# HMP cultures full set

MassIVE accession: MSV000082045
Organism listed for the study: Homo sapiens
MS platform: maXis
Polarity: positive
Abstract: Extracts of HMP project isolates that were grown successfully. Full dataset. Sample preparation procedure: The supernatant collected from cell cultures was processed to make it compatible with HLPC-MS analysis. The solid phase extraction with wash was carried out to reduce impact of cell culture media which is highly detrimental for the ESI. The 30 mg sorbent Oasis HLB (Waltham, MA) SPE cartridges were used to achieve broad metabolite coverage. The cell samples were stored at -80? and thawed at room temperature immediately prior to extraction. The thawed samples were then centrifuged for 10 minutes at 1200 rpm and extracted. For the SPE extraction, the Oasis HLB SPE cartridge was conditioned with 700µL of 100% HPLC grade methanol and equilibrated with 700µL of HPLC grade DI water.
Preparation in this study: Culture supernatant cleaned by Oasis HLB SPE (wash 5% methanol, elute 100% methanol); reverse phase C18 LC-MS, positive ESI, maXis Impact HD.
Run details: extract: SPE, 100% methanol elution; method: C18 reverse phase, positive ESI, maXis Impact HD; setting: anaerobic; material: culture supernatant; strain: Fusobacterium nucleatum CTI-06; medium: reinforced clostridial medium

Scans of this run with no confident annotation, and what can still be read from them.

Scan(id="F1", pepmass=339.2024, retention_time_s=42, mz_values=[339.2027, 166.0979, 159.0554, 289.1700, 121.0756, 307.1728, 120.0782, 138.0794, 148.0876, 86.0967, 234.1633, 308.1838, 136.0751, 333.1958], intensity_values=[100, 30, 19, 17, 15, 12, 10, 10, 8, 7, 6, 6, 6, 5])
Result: Small ions: 86.0967 C5H12N+. Commonly read as 86.0967 (leucine or isoleucine immonium), though other structures fit.

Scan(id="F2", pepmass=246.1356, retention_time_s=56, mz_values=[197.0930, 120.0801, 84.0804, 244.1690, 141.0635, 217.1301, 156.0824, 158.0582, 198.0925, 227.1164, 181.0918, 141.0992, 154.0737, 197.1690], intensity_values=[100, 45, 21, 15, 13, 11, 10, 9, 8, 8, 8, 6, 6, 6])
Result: Small ions: 84.0804 C5H10N+. Commonly read as 84.0804 (lysine or pipecolate immonium), though other structures fit.

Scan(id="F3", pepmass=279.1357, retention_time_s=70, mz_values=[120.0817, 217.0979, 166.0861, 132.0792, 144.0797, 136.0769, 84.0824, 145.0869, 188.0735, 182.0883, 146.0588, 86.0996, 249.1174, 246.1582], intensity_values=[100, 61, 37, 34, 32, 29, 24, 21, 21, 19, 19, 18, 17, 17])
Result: Losses from the precursor: C3H9NO2 to 188.0735. Small ions: 136.0769 C8H10NO+, 120.0817 C8H10N+. Commonly read as 136.0769 (tyrosine immonium), 120.0817 (phenylalanine immonium), though other structures fit.

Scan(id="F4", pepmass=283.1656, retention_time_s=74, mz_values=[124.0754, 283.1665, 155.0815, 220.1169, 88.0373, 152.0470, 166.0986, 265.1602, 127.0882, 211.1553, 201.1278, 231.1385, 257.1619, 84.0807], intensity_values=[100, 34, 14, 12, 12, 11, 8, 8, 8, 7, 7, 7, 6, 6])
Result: Tentative composition C14H23N2O4+. Estimated probability 0.57.
Annotated peaks: 283.1665 = precursor; 155.0815 = C7H11N2O2+; 152.0470 = C8H8O3+•; 124.0754 = C7H10NO+; 84.0807 = C5H10N+

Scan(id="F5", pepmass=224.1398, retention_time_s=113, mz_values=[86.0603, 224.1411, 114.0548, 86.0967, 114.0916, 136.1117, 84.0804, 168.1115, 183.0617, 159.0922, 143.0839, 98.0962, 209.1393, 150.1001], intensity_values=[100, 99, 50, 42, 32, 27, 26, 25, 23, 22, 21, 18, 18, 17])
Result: Formula candidates: C11H18N3O2+ (53% of fragment height). Small ions: 114.0548 C5H8NO2+, 98.0962 C6H12N+, 86.0967 C5H12N+, 86.0603 C4H8NO+, 84.0804 C5H10N+. Commonly read as 86.0967 (leucine or isoleucine immonium), 84.0804 (lysine or pipecolate immonium), though other structures fit.

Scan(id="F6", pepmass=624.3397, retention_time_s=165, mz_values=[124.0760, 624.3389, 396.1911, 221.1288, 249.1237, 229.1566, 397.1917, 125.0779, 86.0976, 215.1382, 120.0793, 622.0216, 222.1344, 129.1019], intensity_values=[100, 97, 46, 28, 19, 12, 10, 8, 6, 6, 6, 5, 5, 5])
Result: C33H46N5O7+; most likely C33H45N5O7 as [M+H]+. No structure assigned. Estimated probability 0.73.
Annotated peaks: 624.3389 = precursor; 249.1237 = C13H17N2O3+; 229.1566 = C11H21N2O3+; 221.1288 = C12H17N2O2+; 129.1019 = C6H13N2O+; 124.0760 = C7H10NO+; 86.0976 = C5H12N+

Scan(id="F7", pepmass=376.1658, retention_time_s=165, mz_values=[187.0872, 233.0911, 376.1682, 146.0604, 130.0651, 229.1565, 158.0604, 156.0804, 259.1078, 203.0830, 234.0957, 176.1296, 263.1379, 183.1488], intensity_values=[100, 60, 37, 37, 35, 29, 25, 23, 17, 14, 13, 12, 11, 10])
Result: C22H22N3O3+; most likely C22H21N3O3 as [M+H]+. No structure assigned. Estimated probability 0.75.
Annotated peaks: 376.1682 = precursor; 259.1078 = C14H15N2O3+; 233.0911 = C12H13N2O3+; 203.0830 = C11H11N2O2+; 187.0872 = C11H11N2O+; 158.0604 = C10H8NO+; 156.0804 = C11H10N+; 146.0604 = C9H8NO+; 130.0651 = C9H8N+

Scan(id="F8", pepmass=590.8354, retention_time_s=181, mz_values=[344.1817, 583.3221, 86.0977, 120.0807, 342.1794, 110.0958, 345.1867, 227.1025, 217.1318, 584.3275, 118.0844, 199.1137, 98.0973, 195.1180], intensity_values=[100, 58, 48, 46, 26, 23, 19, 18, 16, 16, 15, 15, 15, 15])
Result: Small ions: 120.0807 C8H10N+, 98.0973 C6H12N+, 86.0977 C5H12N+. Commonly read as 120.0807 (phenylalanine immonium), 86.0977 (leucine or isoleucine immonium), though other structures fit.

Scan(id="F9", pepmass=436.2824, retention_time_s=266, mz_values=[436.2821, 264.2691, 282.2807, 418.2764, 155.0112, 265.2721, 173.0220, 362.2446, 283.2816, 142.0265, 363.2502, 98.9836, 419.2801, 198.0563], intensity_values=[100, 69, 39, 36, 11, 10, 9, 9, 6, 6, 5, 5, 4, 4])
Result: Tentatively the lipid LPE O-16:2 (C21H42NO6P, [M+H]+). Estimated probability 0.66.
Annotated peaks: 436.2821 = precursor; 362.2446 = C18H37NO4P+; 282.2807 = C18H36NO+; 264.2691 = C18H34N+; 173.0220 = C3H10O6P+; 155.0112 = C3H8O5P+; 142.0265 = C2H9NO4P+; 98.9836 = H4O4P+

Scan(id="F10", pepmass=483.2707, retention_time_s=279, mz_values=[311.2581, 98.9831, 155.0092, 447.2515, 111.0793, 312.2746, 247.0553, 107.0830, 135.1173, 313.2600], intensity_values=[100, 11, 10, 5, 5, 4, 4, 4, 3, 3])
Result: C22H44O9P+; most likely C22H43O9P as [M+H]+. No structure assigned. Likely class: Glycerophospholipids. This scan alone may not settle the call. Estimated probability 0.88.
Annotated peaks: 447.2515 = C22H40O7P+; 311.2581 = C19H35O3+; 98.9831 = H4O4P+

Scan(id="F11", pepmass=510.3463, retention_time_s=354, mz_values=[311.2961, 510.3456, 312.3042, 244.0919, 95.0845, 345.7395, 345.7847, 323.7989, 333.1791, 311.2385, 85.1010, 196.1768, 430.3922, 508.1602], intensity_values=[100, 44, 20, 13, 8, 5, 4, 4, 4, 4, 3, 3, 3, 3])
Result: Formula candidates: C25H52NO7S+ (55% of fragment height).
